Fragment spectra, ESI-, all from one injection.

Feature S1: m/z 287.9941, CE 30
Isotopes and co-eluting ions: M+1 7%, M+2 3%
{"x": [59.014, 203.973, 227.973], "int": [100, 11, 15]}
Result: Mass differences fit C2H4O2 to 227.973. Ranked ion formulas (unconfirmed): C8H8N3O5P2- 0.71; C6H11NO8PS- 0.21. If right, neutral C8H9N3O5P2, [M-H]-. Under C8H8N3O5P2-: peaks explained: 227.973 C6H4N3O3P2-, 203.973 C4H4N3O3P2-, 59.014 C2H3O2-. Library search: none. It comes off at 12.4 min.

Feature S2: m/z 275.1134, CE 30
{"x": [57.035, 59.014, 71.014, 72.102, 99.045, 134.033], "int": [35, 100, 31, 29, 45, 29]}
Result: Peaks explained: 99.045 C5H7O2-, 71.014 C3H3O2-, 59.014 C2H3O2-, 57.035 C3H5O-. Ion formula probably C12H19O7-. (p = 0.87) The spectrum may be mixed. It comes off at 12.4 min.

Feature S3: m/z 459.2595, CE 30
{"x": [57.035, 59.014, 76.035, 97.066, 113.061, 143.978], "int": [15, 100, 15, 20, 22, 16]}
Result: Main product ions: 113.061 C6H9O2-, 59.014 C2H3O2-. Ion formula probably C23H39O9-. (p = 0.58) The spectrum may be mixed. It comes off at 12.4 min.

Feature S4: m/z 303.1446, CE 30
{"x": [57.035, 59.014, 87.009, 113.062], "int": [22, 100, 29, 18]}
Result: Fragment formulas: 113.062 C6H9O2-, 87.009 C3H3O3-, 59.014 C2H3O2-, 57.035 C3H5O-. Ion formula probably C14H23O7-. (p = 0.62) The spectrum may be mixed. It comes off at 12.4 min.

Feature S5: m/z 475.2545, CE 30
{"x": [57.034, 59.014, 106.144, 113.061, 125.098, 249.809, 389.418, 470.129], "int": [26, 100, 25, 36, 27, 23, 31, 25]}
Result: Ion formula probably C23H39O10-. A better scan would help confirm this. (p = 0.81) The spectrum may be mixed. It comes off at 12.4 min.

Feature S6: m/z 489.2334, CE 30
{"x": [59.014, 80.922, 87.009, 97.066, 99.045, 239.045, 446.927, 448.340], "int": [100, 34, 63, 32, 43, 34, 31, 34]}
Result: Ion formula probably C23H37O11-. Another ion of the same compound would help confirm this. (p = 0.67) The spectrum may be mixed. It comes off at 12.4 min.

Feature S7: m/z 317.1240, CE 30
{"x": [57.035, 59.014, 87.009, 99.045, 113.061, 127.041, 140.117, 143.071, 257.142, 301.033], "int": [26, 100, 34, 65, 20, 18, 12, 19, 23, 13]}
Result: Fragment formulas: 143.071 C7H11O3-, 113.061 C6H9O2-, 99.045 C5H7O2-, 87.009 C3H3O3-, 59.014 C2H3O2-, 57.035 C3H5O-. Ion formula probably C14H21O8-. (p = 0.57) The spectrum may be mixed. It comes off at 12.4 min.

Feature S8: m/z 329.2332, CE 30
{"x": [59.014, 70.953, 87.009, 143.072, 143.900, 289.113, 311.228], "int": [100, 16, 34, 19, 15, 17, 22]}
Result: Peaks explained: 143.072 C7H11O3-, 87.009 C3H3O3-, 59.014 C2H3O2-. Ion formula probably C18H33O5-. (p = 0.57) The spectrum may be mixed. It comes off at 12.4 min.

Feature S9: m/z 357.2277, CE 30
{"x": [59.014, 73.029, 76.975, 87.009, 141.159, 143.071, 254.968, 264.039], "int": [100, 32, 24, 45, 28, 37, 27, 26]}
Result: Assigned ions: 143.071 C7H11O3-, 87.009 C3H3O3-, 73.029 C3H5O2-, 59.014 C2H3O2-. Ion formula probably C19H33O6-. (p = 0.60) The spectrum may be mixed. It comes off at 12.4 min.

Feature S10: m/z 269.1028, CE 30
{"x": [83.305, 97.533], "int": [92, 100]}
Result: Ion formula probably C13H17O6-. A better scan would help confirm this. The spectrum may be mixed. It comes off at 12.4 min.

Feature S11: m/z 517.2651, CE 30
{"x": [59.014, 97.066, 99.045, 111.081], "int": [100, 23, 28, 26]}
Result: Fragment formulas: 111.081 C7H11O-, 99.045 C5H7O2-, 97.066 C6H9O-, 59.014 C2H3O2-. Ion formula probably C25H41O11-. (p = 0.81) The spectrum may be mixed. It comes off at 12.4 min.

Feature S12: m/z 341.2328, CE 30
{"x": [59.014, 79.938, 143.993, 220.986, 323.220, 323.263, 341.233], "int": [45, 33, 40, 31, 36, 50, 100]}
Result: Ion formula probably C19H33O5-. A better scan would help confirm this. The spectrum may be mixed. It comes off at 12.4 min.

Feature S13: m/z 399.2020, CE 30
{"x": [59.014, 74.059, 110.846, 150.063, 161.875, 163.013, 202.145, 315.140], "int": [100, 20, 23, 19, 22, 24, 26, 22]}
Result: Ion formula C20H31O8-; adduct and structure open. A better scan would help confirm this. The spectrum may be mixed. It comes off at 12.4 min.

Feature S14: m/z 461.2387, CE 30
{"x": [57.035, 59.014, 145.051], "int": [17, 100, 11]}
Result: Fragment formulas: 145.051 C6H9O4-, 59.014 C2H3O2-, 57.035 C3H5O-. Ion formula probably C22H37O10-. (p = 0.89) The spectrum may be mixed. It comes off at 12.4 min.

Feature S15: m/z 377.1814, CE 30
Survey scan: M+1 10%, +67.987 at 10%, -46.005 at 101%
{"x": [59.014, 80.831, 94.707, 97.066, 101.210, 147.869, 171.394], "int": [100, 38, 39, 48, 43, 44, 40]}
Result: Fragments: 97.066 C6H9O-, 59.014 C2H3O2-. Ion formula probably C17H29O9-. Some main peaks are unassigned, so the spectrum may be mixed. It comes off at 12.4 min.

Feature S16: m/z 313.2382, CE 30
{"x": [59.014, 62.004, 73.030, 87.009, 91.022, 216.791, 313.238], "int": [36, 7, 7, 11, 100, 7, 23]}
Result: Ion formula C18H33O4-; adduct and structure open. A better scan would help confirm this. Some main peaks are unassigned, so the spectrum may be mixed. The spectrum may be mixed. It comes off at 12.4 min.

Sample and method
Organism or sample type: Caenorhabditis elegans
Mass spectrometer: Thermo Orbitrap ID-X Tribrid
Material: whole worms (day 1 adults)
Genotype: osm-8(dr170) mutant
Time: day 1 adult
Method: negative mode lipidomics, C18
Medium: NGM plates with OP50, 51 mM NaCl
Sample metadata: sample source: C.Elegans tissue
Title: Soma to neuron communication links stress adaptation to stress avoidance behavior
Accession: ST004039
